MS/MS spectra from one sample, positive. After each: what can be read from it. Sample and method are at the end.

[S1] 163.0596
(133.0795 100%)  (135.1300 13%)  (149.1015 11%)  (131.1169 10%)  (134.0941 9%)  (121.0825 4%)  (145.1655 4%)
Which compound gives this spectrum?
Ion formula probably C6H11O5+. A better scan would help confirm this. Some main peaks are unassigned, so the spectrum may be mixed. Elutes at 630 s.

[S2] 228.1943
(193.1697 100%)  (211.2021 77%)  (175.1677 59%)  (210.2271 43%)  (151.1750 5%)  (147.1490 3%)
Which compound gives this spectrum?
Ion formula probably C13H26NO2+. A better scan would help confirm this. Some main peaks are unassigned, so the spectrum may be mixed. Elutes at 666 s.

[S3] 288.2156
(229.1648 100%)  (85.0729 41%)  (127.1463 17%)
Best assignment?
Ion formula probably C15H30NO4+. A better scan would help confirm this. Some main peaks are unassigned, so the spectrum may be mixed. Elutes at 626 s.

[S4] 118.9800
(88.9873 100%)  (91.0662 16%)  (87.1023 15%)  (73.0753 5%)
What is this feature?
Likely inorganic or metal-containing ion. A better scan would help confirm this. Estimated probability 0.78. Elutes at 643 s.

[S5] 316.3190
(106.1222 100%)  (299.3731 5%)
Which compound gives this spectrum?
Ion formula probably C19H42NO2+. A better scan would help confirm this. Some main peaks are unassigned, so the spectrum may be mixed. Elutes at 671 s.

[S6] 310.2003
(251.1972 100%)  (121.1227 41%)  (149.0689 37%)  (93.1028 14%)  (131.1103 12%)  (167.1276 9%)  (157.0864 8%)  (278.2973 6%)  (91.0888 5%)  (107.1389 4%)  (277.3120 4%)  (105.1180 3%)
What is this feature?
Ion C15H29NNaO4+, likely [M+Na]+ of C15H29NO4; structure open. Another ion of the same compound would help confirm this. Estimated probability 0.71. Elutes at 621 s.
Fragment ions: 157.0864 C8H13O3+; 251.1972 C14H28NaO2+ (CHNO2 lost)

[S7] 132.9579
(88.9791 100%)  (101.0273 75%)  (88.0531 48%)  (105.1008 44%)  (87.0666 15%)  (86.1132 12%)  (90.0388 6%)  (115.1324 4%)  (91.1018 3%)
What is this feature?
Likely inorganic or metal-containing ion. A better scan would help confirm this. Estimated probability 0.72. Elutes at 599 s.

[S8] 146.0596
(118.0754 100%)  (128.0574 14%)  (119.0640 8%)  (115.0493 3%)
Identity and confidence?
Ion formula probably C9H8NO+. A better scan would help confirm this. Some main peaks are unassigned, so the spectrum may be mixed. Elutes at 541 s.

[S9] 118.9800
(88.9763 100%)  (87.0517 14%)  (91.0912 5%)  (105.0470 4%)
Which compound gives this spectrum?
Likely inorganic or metal-containing ion. A better scan would help confirm this. Estimated probability 0.78. Elutes at 549 s.

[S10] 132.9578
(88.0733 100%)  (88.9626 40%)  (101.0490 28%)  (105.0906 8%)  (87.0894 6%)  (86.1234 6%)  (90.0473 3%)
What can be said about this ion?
Likely inorganic or metal-containing ion. A better scan would help confirm this. Estimated probability 0.73. Elutes at 572 s.

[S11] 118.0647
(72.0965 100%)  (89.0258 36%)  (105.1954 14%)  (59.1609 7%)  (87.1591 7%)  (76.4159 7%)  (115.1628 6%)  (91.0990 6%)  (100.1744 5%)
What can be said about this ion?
Ion formula probably C8H8N+. A better scan would help confirm this. Some main peaks are unassigned, so the spectrum may be mixed. Elutes at 529 s.

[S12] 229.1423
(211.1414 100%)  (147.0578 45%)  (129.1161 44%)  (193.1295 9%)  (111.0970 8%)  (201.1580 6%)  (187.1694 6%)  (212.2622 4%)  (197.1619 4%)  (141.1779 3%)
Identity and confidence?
Ion formula C12H21O4+; adduct and structure open. A better scan would help confirm this. Some main peaks are unassigned, so the spectrum may be mixed. Elutes at 629 s.

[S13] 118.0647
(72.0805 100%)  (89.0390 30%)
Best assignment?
Ion formula probably C8H8N+. A better scan would help confirm this. Some main peaks are unassigned, so the spectrum may be mixed. Elutes at 528 s.

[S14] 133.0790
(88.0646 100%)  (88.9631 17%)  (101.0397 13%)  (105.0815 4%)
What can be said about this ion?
Ion formula probably C5H13N2S+. A better scan would help confirm this. Some main peaks are unassigned, so the spectrum may be mixed. Elutes at 577 s.

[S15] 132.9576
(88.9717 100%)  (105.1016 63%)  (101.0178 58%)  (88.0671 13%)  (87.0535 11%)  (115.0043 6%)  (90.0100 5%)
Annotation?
Likely inorganic or metal-containing ion. A better scan would help confirm this. Estimated probability 0.68. Elutes at 623 s.

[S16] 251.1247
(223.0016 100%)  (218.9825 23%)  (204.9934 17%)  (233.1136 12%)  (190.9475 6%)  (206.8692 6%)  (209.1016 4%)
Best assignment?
Ion formula C12H20NaO4+; adduct and structure open. Another ion of the same compound would help confirm this. Some main peaks are unassigned, so the spectrum may be mixed. Elutes at 553 s.

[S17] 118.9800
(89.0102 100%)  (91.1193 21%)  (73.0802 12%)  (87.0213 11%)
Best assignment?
Likely inorganic or metal-containing ion. A better scan would help confirm this. Estimated probability 0.78. Elutes at 596 s.

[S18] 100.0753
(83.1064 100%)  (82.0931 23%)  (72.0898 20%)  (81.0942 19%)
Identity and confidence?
Ion formula probably C5H10NO+. A better scan would help confirm this. Some main peaks are unassigned, so the spectrum may be mixed. Elutes at 512 s.

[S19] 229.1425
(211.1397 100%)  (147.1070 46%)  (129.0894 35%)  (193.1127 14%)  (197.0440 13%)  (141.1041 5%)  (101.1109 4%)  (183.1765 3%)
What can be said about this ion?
Ion formula probably C12H21O4+. A better scan would help confirm this. Some main peaks are unassigned, so the spectrum may be mixed. Elutes at 548 s.

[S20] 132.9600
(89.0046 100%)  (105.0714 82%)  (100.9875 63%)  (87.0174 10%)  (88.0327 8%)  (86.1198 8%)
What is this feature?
Likely inorganic or metal-containing ion. A better scan would help confirm this. Estimated probability 0.78. Elutes at 644 s.

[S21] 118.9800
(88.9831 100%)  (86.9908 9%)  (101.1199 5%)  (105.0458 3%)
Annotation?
Likely inorganic or metal-containing ion. A better scan would help confirm this. Estimated probability 0.78. Elutes at 517 s.

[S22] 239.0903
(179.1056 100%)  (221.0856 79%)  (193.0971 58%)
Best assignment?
Ion formula probably C12H15O5+. A better scan would help confirm this. Some main peaks are unassigned, so the spectrum may be mixed. Elutes at 610 s.

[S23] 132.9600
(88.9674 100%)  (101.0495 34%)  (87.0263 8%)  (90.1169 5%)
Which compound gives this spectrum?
Likely inorganic or metal-containing ion. A better scan would help confirm this. Estimated probability 0.78. Elutes at 554 s.

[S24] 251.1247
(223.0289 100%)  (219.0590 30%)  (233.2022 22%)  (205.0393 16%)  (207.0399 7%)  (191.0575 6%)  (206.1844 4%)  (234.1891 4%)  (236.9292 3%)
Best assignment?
Ion formula C12H20NaO4+; adduct and structure open. Another ion of the same compound would help confirm this. Some main peaks are unassigned, so the spectrum may be mixed. Elutes at 521 s.

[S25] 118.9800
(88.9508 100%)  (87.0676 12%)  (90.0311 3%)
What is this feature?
Likely inorganic or metal-containing ion. A better scan would help confirm this. Estimated probability 0.78. Elutes at 574 s.

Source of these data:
Species: Homo sapiens
MS platform: LTQ Orbitrap Velos (Thermo Scientific)
Material: maternal plasma
Data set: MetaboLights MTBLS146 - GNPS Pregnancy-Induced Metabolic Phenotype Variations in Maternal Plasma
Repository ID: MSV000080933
